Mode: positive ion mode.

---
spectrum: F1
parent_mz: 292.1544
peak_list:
- [292.1553, 1.00, "C16H22NO4+ precursor"]
- [275.1402, 0.01]
- [274.1447, 0.06, "C16H20NO3+"]
- [274.1087, 0.07]
- [274.0757, 0.02]
- [264.1224, 0.02, "C14H18NO4+"]
- [257.1021, 0.01]
- [257.0666, 0.02]
- [248.1250, 0.01]
- [246.1529, 0.02]
- [246.1087, 0.03]
- [232.1341, 0.01, "C14H18NO2+"]
- [228.1396, 0.01]
- [211.0605, 0.01]
- [206.0815, 0.01, "C11H12NO3+"]
- [192.0648, 0.03, "C10H10NO3+"]
- [182.0809, 0.02, "C9H12NO3+"]
- [176.1436, 0.01, "C12H18N+"]
- [168.0652, 0.01, "C8H10NO3+"]
- [154.0863, 0.02, "C8H12NO2+"]
- [150.0547, 0.02, "C8H8NO2+"]
- [148.0759, 0.01, "C9H10NO+"]
- [140.0704, 0.02, "C7H10NO2+"]
- [139.0392, 0.02, "C7H7O3+"]
- [138.0548, 0.01, "C7H8NO2+"]
- [122.0603, 0.02, "C7H8NO+"]
- [110.0966, 0.02, "C7H12N+"]
- [96.0808, 0.02, "C6H10N+"]
Tentative composition C16H22NO4+. Estimated probability 0.89. RT 2.3 min.
Ranked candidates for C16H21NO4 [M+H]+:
  COc1ccc(NC(=O)CC2(CC(=O)O)CCCC2)cc1, p=0.10
  COc1ccc(C=O)c(N2CCC(C(=O)O)C(C)C2C)c1, p=0.04
  O=C1C=C2C(O)(CCCN3CCC4=CCC(O)CC423)CO1, p=0.04
  none of these, p=0.82

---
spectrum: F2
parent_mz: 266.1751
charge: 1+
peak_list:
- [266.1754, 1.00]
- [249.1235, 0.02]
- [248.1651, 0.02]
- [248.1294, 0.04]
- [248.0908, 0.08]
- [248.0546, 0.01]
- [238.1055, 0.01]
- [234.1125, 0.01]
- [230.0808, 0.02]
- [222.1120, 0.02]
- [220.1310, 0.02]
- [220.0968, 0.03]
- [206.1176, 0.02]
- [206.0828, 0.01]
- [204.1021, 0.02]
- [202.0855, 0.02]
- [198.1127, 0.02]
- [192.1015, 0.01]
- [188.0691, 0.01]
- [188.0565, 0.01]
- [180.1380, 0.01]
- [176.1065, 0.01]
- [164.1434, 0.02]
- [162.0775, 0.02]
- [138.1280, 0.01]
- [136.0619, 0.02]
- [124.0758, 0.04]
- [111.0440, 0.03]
Tentative composition C15H24NO3+. RT 2.1 min.

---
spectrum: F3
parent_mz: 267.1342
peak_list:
- [267.1350, 1.00, "C13H19N2O4+ precursor"]
- [250.1059, 0.04]
- [250.0697, 0.02]
- [249.1238, 0.26, "C13H17N2O3+"]
- [249.0875, 0.10]
- [231.1132, 0.06, "C13H15N2O2+"]
- [222.1107, 0.03]
- [222.0763, 0.03, "C11H12NO4+"]
- [221.1299, 0.07]
- [221.0937, 0.02]
- [221.0802, 0.02, "C12H13O4+"]
- [208.0971, 0.02, "C11H14NO3+"]
- [205.1350, 0.03]
- [204.1026, 0.02, "C12H14NO2+"]
- [203.1210, 0.03]
- [203.0717, 0.03]
- [178.0862, 0.03, "C10H12NO2+"]
- [176.0704, 0.03, "C10H10NO2+"]
- [175.0749, 0.03, "C11H11O2+"]
- [161.0961, 0.03, "C11H13O+"]
- [161.0600, 0.04, "C10H9O2+"]
- [151.0757, 0.02, "C9H11O2+"]
- [147.0805, 0.02, "C10H11O+"]
- [138.0916, 0.03, "C8H12NO+"]
- [135.0812, 0.02, "C9H11O+"]
- [133.0651, 0.02, "C9H9O+"]
- [119.0857, 0.02, "C9H11+"]
- [105.0700, 0.02, "C8H9+"]
Tentative composition C13H19N2O4+. Estimated probability 0.85. RT 2.1 min.

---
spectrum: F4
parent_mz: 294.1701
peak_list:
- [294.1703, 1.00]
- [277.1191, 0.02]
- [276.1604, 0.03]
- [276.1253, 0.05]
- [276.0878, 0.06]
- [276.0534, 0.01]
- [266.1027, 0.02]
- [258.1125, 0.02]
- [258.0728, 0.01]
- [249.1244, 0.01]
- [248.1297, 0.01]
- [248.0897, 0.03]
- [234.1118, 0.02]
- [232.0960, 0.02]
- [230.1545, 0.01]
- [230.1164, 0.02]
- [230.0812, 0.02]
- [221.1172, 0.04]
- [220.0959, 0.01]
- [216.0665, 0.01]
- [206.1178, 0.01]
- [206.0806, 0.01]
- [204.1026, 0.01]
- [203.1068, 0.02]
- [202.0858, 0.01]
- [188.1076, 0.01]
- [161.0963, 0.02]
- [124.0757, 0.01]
Tentative composition C16H24NO4+. RT 2.3 min.

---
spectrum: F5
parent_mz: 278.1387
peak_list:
- [278.1396, 1.00, "C15H20NO4+ precursor"]
- [261.1254, 0.02]
- [260.1658, 0.01]
- [260.1288, 0.04, "C15H18NO3+"]
- [260.0923, 0.07]
- [250.1086, 0.01]
- [243.0860, 0.01]
- [242.1172, 0.01, "C15H16NO2+"]
- [242.0815, 0.01]
- [234.1485, 0.01, "C14H20NO2+"]
- [233.1308, 0.01]
- [232.1336, 0.03, "C14H18NO2+"]
- [232.0959, 0.03]
- [218.1168, 0.01, "C13H16NO2+"]
- [216.1384, 0.01, "C14H18NO+"]
- [216.1027, 0.01, "C13H14NO2+"]
- [214.1233, 0.01, "C14H16NO+"]
- [214.0868, 0.01, "C13H12NO2+"]
- [204.1033, 0.01]
- [190.0861, 0.01, "C11H12NO2+"]
- [188.1075, 0.01, "C12H14NO+"]
- [163.0866, 0.01]
- [160.1122, 0.01, "C11H14N+"]
- [158.0813, 0.02, "C7H12NO3+"]
- [126.0553, 0.01, "C6H8NO2+"]
- [98.0602, 0.01, "C5H8NO+"]
- [95.0491, 0.01, "C6H7O+"]
- [85.0286, 0.01, "C4H5O2+"]
Composition C15H20NO4+; not identified further. Estimated probability 1.00. RT 2.1 min.

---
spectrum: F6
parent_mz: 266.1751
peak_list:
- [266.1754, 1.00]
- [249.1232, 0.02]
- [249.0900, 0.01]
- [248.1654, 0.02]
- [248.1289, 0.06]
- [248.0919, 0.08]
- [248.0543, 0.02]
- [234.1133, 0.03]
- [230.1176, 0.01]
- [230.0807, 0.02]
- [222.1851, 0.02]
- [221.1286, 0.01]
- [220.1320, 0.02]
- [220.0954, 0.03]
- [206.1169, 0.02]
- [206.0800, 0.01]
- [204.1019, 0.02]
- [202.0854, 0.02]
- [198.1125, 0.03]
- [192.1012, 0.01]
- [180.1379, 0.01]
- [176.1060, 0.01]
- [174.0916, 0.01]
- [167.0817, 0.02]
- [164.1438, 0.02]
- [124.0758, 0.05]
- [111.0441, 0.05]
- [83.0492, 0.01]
Tentative composition C15H24NO3+. RT 2.3 min.

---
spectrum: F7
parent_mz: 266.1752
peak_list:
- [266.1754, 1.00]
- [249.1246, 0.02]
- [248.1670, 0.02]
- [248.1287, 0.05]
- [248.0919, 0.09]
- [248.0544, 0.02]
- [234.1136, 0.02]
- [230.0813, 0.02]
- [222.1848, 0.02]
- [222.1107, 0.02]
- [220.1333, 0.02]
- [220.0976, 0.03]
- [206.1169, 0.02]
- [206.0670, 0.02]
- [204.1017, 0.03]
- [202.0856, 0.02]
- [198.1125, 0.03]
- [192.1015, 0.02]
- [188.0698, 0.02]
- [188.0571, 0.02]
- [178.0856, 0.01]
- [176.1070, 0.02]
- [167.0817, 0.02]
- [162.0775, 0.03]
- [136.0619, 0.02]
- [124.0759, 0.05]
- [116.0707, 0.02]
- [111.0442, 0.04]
Tentative composition C15H24NO3+. RT 2.2 min.

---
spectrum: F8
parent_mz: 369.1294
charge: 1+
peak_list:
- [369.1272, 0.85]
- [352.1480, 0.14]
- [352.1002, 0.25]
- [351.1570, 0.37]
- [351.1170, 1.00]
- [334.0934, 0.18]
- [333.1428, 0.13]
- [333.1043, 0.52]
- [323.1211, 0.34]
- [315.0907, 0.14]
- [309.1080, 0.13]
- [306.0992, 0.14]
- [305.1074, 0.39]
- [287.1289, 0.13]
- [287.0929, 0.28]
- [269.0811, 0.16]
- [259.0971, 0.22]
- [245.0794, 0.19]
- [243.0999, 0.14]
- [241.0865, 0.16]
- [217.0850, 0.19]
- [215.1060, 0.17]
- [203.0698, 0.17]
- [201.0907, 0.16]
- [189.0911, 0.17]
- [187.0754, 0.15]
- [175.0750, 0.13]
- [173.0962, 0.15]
Composition C16H21N2O8+; not identified further. This scan alone may not settle the call. RT 2.3 min.

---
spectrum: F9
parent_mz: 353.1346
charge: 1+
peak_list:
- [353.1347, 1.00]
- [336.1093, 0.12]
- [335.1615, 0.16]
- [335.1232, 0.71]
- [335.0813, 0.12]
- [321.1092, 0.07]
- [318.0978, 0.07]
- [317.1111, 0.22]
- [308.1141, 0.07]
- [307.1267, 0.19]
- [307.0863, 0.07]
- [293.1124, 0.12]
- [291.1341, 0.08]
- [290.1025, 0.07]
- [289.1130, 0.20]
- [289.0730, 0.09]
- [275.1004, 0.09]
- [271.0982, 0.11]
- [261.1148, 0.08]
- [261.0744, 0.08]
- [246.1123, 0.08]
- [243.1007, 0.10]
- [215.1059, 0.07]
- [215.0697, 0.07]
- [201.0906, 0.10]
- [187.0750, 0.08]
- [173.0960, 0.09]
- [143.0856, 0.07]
Tentative composition C16H21N2O7+. RT 2.4 min.

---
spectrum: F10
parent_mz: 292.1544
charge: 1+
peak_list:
- [292.1554, 1.00, "C16H22NO4+ precursor"]
- [275.1397, 0.01]
- [275.1048, 0.01]
- [274.1445, 0.08, "C16H20NO3+"]
- [274.1092, 0.05]
- [274.0736, 0.02]
- [264.1206, 0.01]
- [257.1031, 0.02]
- [257.0652, 0.01]
- [256.1336, 0.01, "C16H18NO2+"]
- [248.1302, 0.01]
- [247.0948, 0.02]
- [246.1518, 0.02]
- [246.1099, 0.03]
- [232.1341, 0.01, "C14H18NO2+"]
- [228.1395, 0.01]
- [192.0656, 0.02, "C10H10NO3+"]
- [182.0813, 0.02, "C9H12NO3+"]
- [162.0915, 0.02, "C10H12NO+"]
- [154.0865, 0.01, "C8H12NO2+"]
- [150.0547, 0.02, "C8H8NO2+"]
- [140.0707, 0.01, "C7H10NO2+"]
- [126.0550, 0.01, "C6H8NO2+"]
- [124.0758, 0.01, "C7H10NO+"]
- [122.0604, 0.02, "C7H8NO+"]
- [111.0442, 0.01, "C6H7O2+"]
- [110.0966, 0.01, "C7H12N+"]
- [96.0808, 0.02, "C6H10N+"]
Ion C16H22NO4+, likely [M+H]+ of C16H21NO4; structure open. Estimated probability 0.70. RT 2.2 min.
Ranked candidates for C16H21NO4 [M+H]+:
  COc1ccc(NC(=O)CC2(CC(=O)O)CCCC2)cc1, p=0.15
  Cc1ccc(NC(=O)CC2(CC(=O)O)CCCC2)cc1O, p=0.05
  O=C1C=C2C(O)(CCCN3CCC4=CCC(O)CC423)CO1, p=0.04
  none of these, p=0.76

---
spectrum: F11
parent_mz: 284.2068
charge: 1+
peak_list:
- [266.1028, 0.02]
- [239.1491, 1.00, "C10H23O6+"]
- [195.1227, 0.04, "C8H19O5+"]
- [177.1122, 0.10]
- [151.0965, 0.06, "C6H15O4+"]
- [133.0860, 0.57, "C6H13O3+"]
- [89.0598, 0.63, "C4H9O2+"]
Tentatively 3,6,9,12,15-Pentaoxaheptadecan-1-ol, CCOCCOCCOCCOCCOCCO (C12H26O6, [M+NH4]+). Likely class: Organooxygen compounds. Estimated probability 0.55. RT 2.3 min.
Ranked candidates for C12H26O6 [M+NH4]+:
  3,6,9,12,15-Pentaoxaheptadecan-1-ol, CCOCCOCCOCCOCCOCCO, p=0.55
  none of these, p=0.45

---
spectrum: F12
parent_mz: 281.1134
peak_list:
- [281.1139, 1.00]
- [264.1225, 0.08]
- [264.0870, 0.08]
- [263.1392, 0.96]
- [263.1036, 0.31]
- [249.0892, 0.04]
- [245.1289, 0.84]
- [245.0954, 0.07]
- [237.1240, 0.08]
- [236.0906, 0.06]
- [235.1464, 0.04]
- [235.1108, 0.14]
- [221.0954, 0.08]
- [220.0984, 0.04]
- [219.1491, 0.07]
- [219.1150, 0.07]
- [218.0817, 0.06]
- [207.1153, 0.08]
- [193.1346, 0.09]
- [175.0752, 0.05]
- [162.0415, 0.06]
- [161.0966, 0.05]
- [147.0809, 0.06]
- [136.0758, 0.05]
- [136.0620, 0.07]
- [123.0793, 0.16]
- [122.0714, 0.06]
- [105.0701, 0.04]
Tentative composition C13H17N2O5+. This spectrum alone may not be enough to confirm it. RT 2.2 min.

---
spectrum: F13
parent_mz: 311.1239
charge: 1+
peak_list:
- [311.1242, 1.00, "C14H19N2O6+ precursor"]
- [294.0979, 0.13, "C14H16NO6+"]
- [293.1565, 0.41]
- [293.1133, 0.55, "C14H17N2O5+"]
- [276.0872, 0.10, "C14H14NO5+"]
- [275.1383, 0.10]
- [275.1010, 0.13]
- [266.1030, 0.10, "C13H16NO5+"]
- [265.1180, 0.19, "C13H17N2O4+"]
- [251.1027, 0.08, "C12H15N2O4+"]
- [249.1237, 0.08, "C13H17N2O3+"]
- [248.0918, 0.11, "C13H14NO4+"]
- [247.1059, 0.09]
- [247.0584, 0.06]
- [220.0972, 0.06, "C12H14NO3+"]
- [204.1016, 0.07, "C12H14NO2+"]
- [201.0905, 0.08, "C13H13O2+"]
- [187.0746, 0.06, "C12H11O2+"]
- [177.0904, 0.06, "C11H13O2+"]
- [176.1070, 0.06, "C11H14NO+"]
- [175.0758, 0.06, "C11H11O2+"]
- [173.0954, 0.06, "C12H13O+"]
- [159.0805, 0.07, "C11H11O+"]
- [153.1024, 0.22, "C8H13N2O+"]
- [136.0758, 0.36, "C8H10NO+"]
- [124.0757, 0.08, "C7H10NO+"]
- [123.0795, 0.12, "C8H11O+"]
- [122.0713, 0.17]
Ion C14H19N2O6+, likely [M+H]+ of C14H18N2O6; structure open. Estimated probability 0.72. RT 2.1 min.

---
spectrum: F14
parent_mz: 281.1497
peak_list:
- [281.1505, 1.00, "C14H21N2O4+ precursor"]
- [264.1208, 0.02]
- [264.0872, 0.02]
- [263.1393, 0.22, "C14H19N2O3+"]
- [263.1031, 0.08]
- [249.0872, 0.01]
- [245.1289, 0.17, "C14H17N2O2+"]
- [245.0949, 0.02]
- [237.1240, 0.03, "C12H17N2O3+"]
- [236.0903, 0.02]
- [235.1465, 0.01]
- [235.1109, 0.04]
- [221.1313, 0.01]
- [221.0936, 0.04]
- [219.1141, 0.02]
- [218.0819, 0.01, "C12H12NO3+"]
- [217.0976, 0.01, "C12H13N2O2+"]
- [207.1158, 0.01]
- [193.1350, 0.01]
- [192.1019, 0.01, "C11H14NO2+"]
- [175.0748, 0.01, "C11H11O2+"]
- [162.0412, 0.01]
- [147.0806, 0.01, "C10H11O+"]
- [136.0616, 0.01]
- [124.0758, 0.01, "C7H10NO+"]
- [123.0792, 0.05]
- [122.0711, 0.01]
- [119.0859, 0.01, "C9H11+"]
Composition C14H21N2O4+; not identified further. This scan alone may not settle the call. Estimated probability 0.93. RT 2.1 min.

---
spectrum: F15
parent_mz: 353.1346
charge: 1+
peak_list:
- [353.1346, 1.00, "C16H21N2O7+ precursor"]
- [336.1099, 0.13]
- [335.1610, 0.10]
- [335.1236, 0.65, "C16H19N2O6+"]
- [335.0842, 0.12]
- [321.1074, 0.07, "C15H17N2O6+"]
- [318.0974, 0.06, "C16H16NO6+"]
- [317.1117, 0.21]
- [309.1452, 0.08, "C15H21N2O5+"]
- [307.1275, 0.16]
- [307.0874, 0.09]
- [293.1133, 0.12, "C14H17N2O5+"]
- [291.1341, 0.08, "C15H19N2O4+"]
- [290.0990, 0.07]
- [289.1154, 0.15, "C12H19NO7+•"]
- [289.0749, 0.07]
- [275.1003, 0.07, "C11H17NO7+•"]
- [271.0981, 0.07]
- [243.1012, 0.07, "C15H15O3+"]
- [201.0909, 0.08, "C13H13O2+"]
- [187.0749, 0.06, "C12H11O2+"]
- [175.0747, 0.06, "C11H11O2+"]
- [173.0960, 0.06, "C12H13O+"]
- [164.0702, 0.07, "C9H10NO2+"]
- [161.0965, 0.05, "C11H13O+"]
- [159.0805, 0.06, "C11H11O+"]
- [138.0552, 0.06, "C7H8NO2+"]
- [83.0492, 0.06, "C5H7O+"]
Tentative composition C16H21N2O7+. Estimated probability 0.60. RT 2.2 min.

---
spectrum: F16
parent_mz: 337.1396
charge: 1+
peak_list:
- [337.1402, 1.00, "C16H21N2O6+ precursor"]
- [320.1139, 0.05, "C16H18NO6+"]
- [319.1663, 0.03]
- [319.1291, 0.33, "C16H19N2O5+"]
- [319.0903, 0.10]
- [305.1121, 0.03]
- [301.1172, 0.07]
- [301.0780, 0.03]
- [293.1505, 0.03, "C15H21N2O4+"]
- [291.1330, 0.06]
- [291.0949, 0.05]
- [277.1183, 0.04, "C14H17N2O4+"]
- [275.1395, 0.05, "C15H19N2O3+"]
- [274.1079, 0.02, "C15H16NO4+"]
- [273.1225, 0.04]
- [273.0791, 0.03]
- [259.1061, 0.02]
- [245.1208, 0.02]
- [217.0865, 0.02, "C13H13O3+"]
- [201.0896, 0.02]
- [199.0762, 0.02, "C13H11O2+"]
- [177.0927, 0.02]
- [173.0962, 0.03, "C12H13O+"]
- [164.0704, 0.02, "C9H10NO2+"]
- [159.0806, 0.02, "C11H11O+"]
- [157.1014, 0.02, "C12H13+"]
- [83.0493, 0.02, "C5H7O+"]
- [79.0544, 0.02, "C6H7+"]
Ion C16H21N2O6+, likely [M+H]+ of C16H20N2O6; structure open. Estimated probability 0.76. RT 2.2 min.

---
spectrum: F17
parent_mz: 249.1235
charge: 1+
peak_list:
- [249.1237, 1.00, "C13H17N2O3+ precursor"]
- [232.0981, 0.02]
- [231.1490, 0.06]
- [231.1129, 0.10, "C13H15N2O2+"]
- [231.0798, 0.04]
- [231.0393, 0.01]
- [221.1295, 0.01, "C12H17N2O2+"]
- [221.0920, 0.01, "C11H13N2O3+"]
- [205.1336, 0.03, "C12H17N2O+"]
- [205.0978, 0.01, "C11H13N2O2+"]
- [204.1023, 0.02, "C12H14NO2+"]
- [204.0655, 0.01, "C11H10NO3+"]
- [203.1198, 0.03]
- [203.0811, 0.01, "C11H11N2O2+"]
- [189.0905, 0.01, "C12H13O2+"]
- [187.1238, 0.02, "C12H15N2+"]
- [176.1071, 0.01, "C11H14NO+"]
- [175.1116, 0.01, "C12H15O+"]
- [175.0757, 0.01, "C11H11O2+"]
- [167.1070, 0.01, "C10H15O2+"]
- [163.0869, 0.01, "C9H11N2O+"]
- [161.0961, 0.01, "C11H13O+"]
- [161.0594, 0.01, "C10H9O2+"]
- [147.0802, 0.01, "C10H11O+"]
- [133.1010, 0.01, "C10H13+"]
- [119.0855, 0.01, "C9H11+"]
- [109.0648, 0.01, "C7H9O+"]
- [105.0698, 0.01, "C8H9+"]
Composition C13H17N2O3+; not identified further. This scan alone may not settle the call. Estimated probability 0.98. RT 2.1 min.

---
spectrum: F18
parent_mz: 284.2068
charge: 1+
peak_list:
- [266.1026, 0.02]
- [239.1491, 1.00, "C10H23O6+"]
- [221.1017, 0.04]
- [195.1227, 0.05, "C8H19O5+"]
- [177.1122, 0.10]
- [151.0965, 0.06, "C6H15O4+"]
- [133.0860, 0.60, "C6H13O3+"]
- [103.0753, 0.02]
- [103.0390, 0.08, "C4H7O3+"]
- [89.0598, 0.67, "C4H9O2+"]
- [87.0442, 0.03]
Tentatively 3,6,9,12,15-Pentaoxaheptadecan-1-ol, CCOCCOCCOCCOCCOCCO (C12H26O6, [M+NH4]+). Likely class: Organooxygen compounds. Estimated probability 0.54. RT 2.4 min.
Ranked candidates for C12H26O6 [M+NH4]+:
  3,6,9,12,15-Pentaoxaheptadecan-1-ol, CCOCCOCCOCCOCCOCCO, p=0.54
  none of these, p=0.46

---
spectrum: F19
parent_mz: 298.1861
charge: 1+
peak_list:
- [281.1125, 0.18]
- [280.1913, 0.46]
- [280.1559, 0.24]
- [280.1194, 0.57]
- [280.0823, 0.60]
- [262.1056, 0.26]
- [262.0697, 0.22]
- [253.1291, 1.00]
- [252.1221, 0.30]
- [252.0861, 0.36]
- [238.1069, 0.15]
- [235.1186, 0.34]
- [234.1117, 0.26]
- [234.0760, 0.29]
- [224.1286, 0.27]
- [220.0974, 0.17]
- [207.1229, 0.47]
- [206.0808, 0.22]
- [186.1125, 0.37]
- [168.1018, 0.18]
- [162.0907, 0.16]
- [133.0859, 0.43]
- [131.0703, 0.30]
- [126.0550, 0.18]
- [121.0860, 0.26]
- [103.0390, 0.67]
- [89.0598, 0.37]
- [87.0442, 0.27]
Composition C12H28NO7+; not identified further. RT 2.4 min.

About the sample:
Source given for the study: environmental samples
Acquired on: Q Exactive
Material: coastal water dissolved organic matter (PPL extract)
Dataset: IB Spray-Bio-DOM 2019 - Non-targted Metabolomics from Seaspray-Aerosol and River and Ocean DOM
